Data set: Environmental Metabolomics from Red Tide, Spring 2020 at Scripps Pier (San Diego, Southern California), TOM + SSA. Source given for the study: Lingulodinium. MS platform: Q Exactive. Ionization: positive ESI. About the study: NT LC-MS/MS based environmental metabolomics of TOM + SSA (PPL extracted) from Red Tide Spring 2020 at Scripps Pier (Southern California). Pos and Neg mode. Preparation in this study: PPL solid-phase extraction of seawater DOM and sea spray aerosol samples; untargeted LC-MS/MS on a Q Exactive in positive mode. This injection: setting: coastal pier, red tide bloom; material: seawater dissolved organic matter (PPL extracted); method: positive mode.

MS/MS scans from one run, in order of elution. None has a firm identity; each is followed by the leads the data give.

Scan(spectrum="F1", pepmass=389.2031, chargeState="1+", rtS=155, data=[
    (258.108, 9.97, "C10H16N3O5+"),
    (243.134, 11.73, "C11H19N2O4+"),
    (215.139, 9.10, "C10H19N2O3+"),
    (203.139, 15.71, "C9H19N2O3+"),
    (201.123, 11.79, "C9H17N2O3+"),
    (201.087, 16.48, "C8H13N2O4+"),
    (197.128, 7.30, "C10H17N2O2+"),
    (189.123, 28.37, "C8H17N2O3+"),
    (187.144, 17.93, "C9H19N2O2+"),
    (187.071, 19.42, "C7H11N2O4+"),
    (185.128, 10.46, "C9H17N2O2+"),
    (183.076, 8.07, "C8H11N2O3+"),
    (173.128, 25.20, "C8H17N2O2+"),
    (173.092, 28.30, "C7H13N2O3+"),
    (159.113, 7.62, "C7H15N2O2+"),
    (159.076, 15.84, "C6H11N2O3+"),
    (157.134, 15.23, "C8H17N2O+"),
    (155.081, 12.40, "C7H11N2O2+"),
    (143.118, 23.10, "C7H15N2O+"),
    (141.066, 8.12, "C6H9N2O2+"),
    (132.102, 26.78, "C6H14NO2+"),
    (129.102, 22.64),
    (129.066, 13.56, "C5H9N2O2+"),
    (102.055, 24.80, "C4H8NO2+"),
    (101.071, 19.59, "C4H9N2O+"),
    (86.097, 100.00, "C5H12N+"),
    (84.081, 14.29, "C5H10N+"),
    (84.045, 15.62, "C4H6NO+")
])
Tentative composition C16H29N4O7+.

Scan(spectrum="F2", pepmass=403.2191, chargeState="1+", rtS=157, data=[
    (272.124, 15.55, "C11H18N3O5+"),
    (243.134, 13.85, "C11H19N2O4+"),
    (219.134, 5.00, "C9H19N2O4+"),
    (215.139, 4.90, "C10H19N2O3+"),
    (203.139, 51.61, "C9H19N2O3+"),
    (201.123, 16.08, "C9H17N2O3+"),
    (201.087, 53.71, "C8H13N2O4+"),
    (199.180, 5.58, "C11H23N2O+"),
    (197.128, 11.98, "C10H17N2O2+"),
    (187.108, 5.13, "C8H15N2O3+"),
    (185.128, 10.53, "C9H17N2O2+"),
    (183.076, 4.16, "C8H11N2O3+"),
    (173.128, 22.74, "C8H17N2O2+"),
    (173.092, 48.56, "C7H13N2O3+"),
    (171.113, 7.39, "C8H15N2O2+"),
    (157.133, 19.98, "C8H17N2O+"),
    (155.081, 24.01, "C7H11N2O2+"),
    (143.118, 13.61, "C7H15N2O+"),
    (143.082, 14.62, "C6H11N2O2+"),
    (132.102, 36.62, "C6H14NO2+"),
    (129.102, 22.58),
    (115.087, 13.93, "C5H11N2O+"),
    (110.072, 7.47, "C5H8N3+"),
    (102.055, 29.37, "C4H8NO2+"),
    (101.071, 4.41, "C4H9N2O+"),
    (86.097, 100.00, "C5H12N+"),
    (84.081, 18.69, "C5H10N+"),
    (84.045, 17.65, "C4H6NO+")
])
Likely formula C17H30N4O7 ([M+H]+, ion C17H31N4O7+).

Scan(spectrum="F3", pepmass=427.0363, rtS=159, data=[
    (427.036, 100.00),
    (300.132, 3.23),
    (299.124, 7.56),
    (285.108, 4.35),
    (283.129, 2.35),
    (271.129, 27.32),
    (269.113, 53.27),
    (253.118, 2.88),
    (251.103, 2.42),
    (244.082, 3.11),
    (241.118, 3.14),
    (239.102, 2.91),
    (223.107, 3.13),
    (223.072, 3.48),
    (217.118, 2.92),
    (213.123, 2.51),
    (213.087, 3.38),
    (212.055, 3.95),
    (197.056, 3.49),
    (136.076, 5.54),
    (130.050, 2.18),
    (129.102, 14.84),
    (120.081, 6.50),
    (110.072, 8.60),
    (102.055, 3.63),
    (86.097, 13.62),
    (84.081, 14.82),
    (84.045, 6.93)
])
By mass alone: 136.076 C8H10NO+, 110.072 C5H8N3+, 102.055 C4H8NO2+, 86.097 C5H12N+, 84.081 C5H10N+, 84.045 C4H6NO+. Possible markers: 110.072 (histidine immonium), 86.097 (leucine or isoleucine immonium), 84.081 (lysine or pipecolate immonium). Formula: undetermined. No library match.

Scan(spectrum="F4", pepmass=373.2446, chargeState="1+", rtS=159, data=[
    (285.144, 7.42),
    (284.196, 7.85),
    (274.176, 3.84),
    (242.186, 5.46, "C12H24N3O2+"),
    (213.160, 55.18, "C11H21N2O2+"),
    (203.139, 3.48),
    (199.180, 3.54),
    (197.165, 7.17, "C11H21N2O+"),
    (185.165, 88.72, "C10H21N2O+"),
    (185.129, 13.39, "C9H17N2O2+"),
    (171.113, 3.99),
    (161.092, 33.76, "C6H13N2O3+"),
    (157.134, 11.32, "C8H17N2O+"),
    (147.113, 4.21, "C6H15N2O2+"),
    (143.118, 7.12, "C7H15N2O+"),
    (130.086, 3.34),
    (129.102, 64.50),
    (116.071, 3.27),
    (110.072, 3.94),
    (90.055, 3.71),
    (86.097, 100.00, "C5H12N+"),
    (84.081, 43.41, "C5H10N+"),
    (84.045, 5.83, "C4H6NO+")
])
Likely formula C17H32N4O5 ([M+H]+, ion C17H33N4O5+).

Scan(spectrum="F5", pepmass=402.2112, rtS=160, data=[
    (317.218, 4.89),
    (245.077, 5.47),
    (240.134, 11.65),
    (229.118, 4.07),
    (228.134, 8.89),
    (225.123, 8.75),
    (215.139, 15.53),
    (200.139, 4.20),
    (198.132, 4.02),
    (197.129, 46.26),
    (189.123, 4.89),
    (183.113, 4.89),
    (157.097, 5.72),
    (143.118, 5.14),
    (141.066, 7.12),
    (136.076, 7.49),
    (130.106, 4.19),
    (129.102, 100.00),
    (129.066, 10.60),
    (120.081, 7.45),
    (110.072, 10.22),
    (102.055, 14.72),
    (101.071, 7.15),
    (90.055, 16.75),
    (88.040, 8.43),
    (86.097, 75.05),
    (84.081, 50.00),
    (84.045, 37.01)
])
By mass alone: 157.097 C7H13N2O2+, 143.118 C7H15N2O+, 141.066 C6H9N2O2+, 136.076 C8H10NO+, 129.066 C5H9N2O2+, 110.072 C5H8N3+, 102.055 C4H8NO2+, 101.071 C4H9N2O+, 90.055 C3H8NO2+, 88.040 C3H6NO2+, 86.097 C5H12N+, 84.081 C5H10N+, 84.045 C4H6NO+. Possible markers: 86.097 (leucine or isoleucine immonium), 84.081 (lysine or pipecolate immonium), 84.045 (glutamate or glutamine fragment). Formula: undetermined. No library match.

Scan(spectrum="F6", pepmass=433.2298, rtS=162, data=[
    (302.135, 11.54, "C12H20N3O6+"),
    (247.129, 14.88, "C10H19N2O5+"),
    (243.134, 27.39, "C11H19N2O4+"),
    (233.149, 18.49, "C10H21N2O4+"),
    (231.097, 30.44, "C9H15N2O5+"),
    (219.134, 11.78, "C9H19N2O4+"),
    (215.139, 25.49, "C10H19N2O3+"),
    (203.139, 14.87, "C9H19N2O3+"),
    (203.103, 30.37, "C8H15N2O4+"),
    (201.123, 32.54, "C9H17N2O3+"),
    (197.129, 15.36, "C10H17N2O2+"),
    (187.144, 28.25, "C9H19N2O2+"),
    (187.108, 19.57, "C8H15N2O3+"),
    (185.092, 11.83, "C8H13N2O3+"),
    (173.128, 44.95, "C8H17N2O2+"),
    (173.092, 24.87, "C7H13N2O3+"),
    (159.113, 21.28, "C7H15N2O2+"),
    (155.081, 11.63, "C7H11N2O2+"),
    (145.097, 24.98, "C6H13N2O2+"),
    (140.071, 14.03, "C7H10NO2+"),
    (132.102, 26.32, "C6H14NO2+"),
    (129.102, 13.11),
    (110.072, 6.81, "C5H8N3+"),
    (102.055, 15.94, "C4H8NO2+"),
    (101.071, 14.84, "C4H9N2O+"),
    (86.097, 100.00, "C5H12N+"),
    (84.081, 17.14, "C5H10N+"),
    (84.045, 16.75, "C4H6NO+")
])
Likely formula C18H32N4O8 ([M+H]+, ion C18H33N4O8+).

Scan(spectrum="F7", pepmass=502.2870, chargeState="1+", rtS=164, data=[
    (342.202, 16.28, "C16H28N3O5+"),
    (290.135, 9.32, "C11H20N3O6+"),
    (288.155, 20.04, "C12H22N3O5+"),
    (272.124, 18.19, "C11H18N3O5+"),
    (258.108, 10.25, "C10H16N3O5+"),
    (243.133, 14.23, "C9H17N5O3+•"),
    (215.139, 14.27, "C10H19N2O3+"),
    (213.160, 53.32, "C11H21N2O2+"),
    (201.087, 12.76, "C8H13N2O4+"),
    (199.181, 11.08, "C11H23N2O+"),
    (187.144, 9.22, "C9H19N2O2+"),
    (187.108, 12.93, "C8H15N2O3+"),
    (185.165, 71.09, "C10H21N2O+"),
    (183.077, 11.46, "C8H11N2O3+"),
    (173.092, 13.67, "C7H13N2O3+"),
    (171.149, 9.78, "C9H19N2O+"),
    (169.097, 19.10, "C8H13N2O2+"),
    (155.081, 15.43, "C7H11N2O2+"),
    (147.076, 10.58, "C5H11N2O3+"),
    (143.118, 9.33, "C7H15N2O+"),
    (141.102, 15.55, "C7H13N2O+"),
    (130.050, 10.70, "C5H8NO3+"),
    (129.102, 37.65),
    (102.055, 12.34, "C4H8NO2+"),
    (90.055, 32.81, "C3H8NO2+"),
    (86.097, 100.00, "C5H12N+"),
    (84.081, 27.54, "C5H10N+"),
    (84.045, 17.16, "C4H6NO+")
])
Likely formula C22H39N5O8 ([M+H]+, ion C22H40N5O8+). A better scan would help confirm this.

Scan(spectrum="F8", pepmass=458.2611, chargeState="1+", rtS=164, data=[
    (458.260, 24.08, "C20H36N5O7+ (precursor)"),
    (270.145, 23.56, "C12H20N3O4+"),
    (256.129, 13.07, "C11H18N3O4+"),
    (252.134, 18.27, "C12H18N3O3+"),
    (226.119, 14.58, "C10H16N3O3+"),
    (215.139, 18.07, "C10H19N2O3+"),
    (199.108, 15.76, "C9H15N2O3+"),
    (197.129, 16.48, "C10H17N2O2+"),
    (187.144, 34.72, "C9H19N2O2+"),
    (187.108, 16.52, "C8H15N2O3+"),
    (185.092, 12.37, "C8H13N2O3+"),
    (181.097, 17.44, "C9H13N2O2+"),
    (171.113, 14.87, "C8H15N2O2+"),
    (169.134, 13.38, "C9H17N2O+"),
    (169.097, 43.82, "C8H13N2O2+"),
    (155.081, 28.81, "C7H11N2O2+"),
    (147.113, 11.15, "C6H15N2O2+"),
    (147.076, 20.06, "C5H11N2O3+"),
    (143.118, 10.59, "C7H15N2O+"),
    (141.102, 48.56, "C7H13N2O+"),
    (130.086, 11.10, "C6H12NO2+"),
    (130.050, 11.03, "C5H8NO3+"),
    (129.102, 51.61),
    (127.087, 23.38, "C6H11N2O+"),
    (101.071, 15.31, "C4H9N2O+"),
    (86.097, 100.00, "C5H12N+"),
    (84.081, 47.14, "C5H10N+"),
    (84.045, 28.37, "C4H6NO+")
])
Likely formula C20H35N5O7 ([M+H]+, ion C20H36N5O7+).
